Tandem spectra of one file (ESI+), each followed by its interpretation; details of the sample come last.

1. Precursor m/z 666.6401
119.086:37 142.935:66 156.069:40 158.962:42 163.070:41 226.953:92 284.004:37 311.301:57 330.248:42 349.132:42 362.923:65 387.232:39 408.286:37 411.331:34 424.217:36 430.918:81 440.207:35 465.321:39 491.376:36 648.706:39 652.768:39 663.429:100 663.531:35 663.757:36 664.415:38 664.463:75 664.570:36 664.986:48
Best ion formula, uncertain: C42H84NO4+. RT 691 s.

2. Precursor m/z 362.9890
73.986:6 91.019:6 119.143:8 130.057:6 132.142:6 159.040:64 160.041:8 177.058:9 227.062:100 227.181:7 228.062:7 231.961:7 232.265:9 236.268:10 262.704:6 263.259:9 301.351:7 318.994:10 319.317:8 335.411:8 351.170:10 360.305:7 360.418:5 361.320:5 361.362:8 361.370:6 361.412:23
Likely inorganic or metal-containing ion. This scan alone may not settle the call. RT 711 s.

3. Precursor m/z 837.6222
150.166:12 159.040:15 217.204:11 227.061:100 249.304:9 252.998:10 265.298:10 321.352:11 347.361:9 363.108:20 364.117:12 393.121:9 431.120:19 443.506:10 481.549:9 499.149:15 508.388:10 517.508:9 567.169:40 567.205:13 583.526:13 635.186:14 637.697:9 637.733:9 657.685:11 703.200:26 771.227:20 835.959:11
Best ion formula, uncertain: C52H85O8+. This ion alone may not settle the call. Much of the strong signal is not assigned to this ion. RT 716 s.

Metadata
Species: Cyanobacteria
Instrument: maXis
Preparation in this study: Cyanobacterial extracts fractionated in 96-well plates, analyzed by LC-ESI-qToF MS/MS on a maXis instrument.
Method: LC-ESI-qToF MS/MS, maXis
Data set: Cyanobacteria
